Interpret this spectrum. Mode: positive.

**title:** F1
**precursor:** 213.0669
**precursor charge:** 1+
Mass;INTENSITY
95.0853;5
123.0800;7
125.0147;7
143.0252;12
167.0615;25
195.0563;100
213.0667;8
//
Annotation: Tentative formulas, best first: C11H14ClO2+ (score 0.86, explains 97%); C12H14KO+ (score 0.11, explains 71%). Top candidate: [M+H]+ of C11H13ClO2. Under C11H14ClO2+: peaks explained: 195.0563 C11H12ClO+, 167.0615 C10H12Cl+, 143.0252 C7H8ClO+, 125.0147 C7H6Cl+, 123.0800 C8H11O+, 95.0853 C7H11+. Precursor loses H2O to 195.0563, CH2O2 to 167.0615. Observed at 2.0 min.

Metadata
Species: Homo sapiens
Acquired on: Q Exactive
Extract: methanol-water (1:1)
Clinical group: no disease reported
Material: tooth powder
Method: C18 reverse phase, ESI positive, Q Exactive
Project: phase2 1000 teeth
Tags: Teeth, Stains
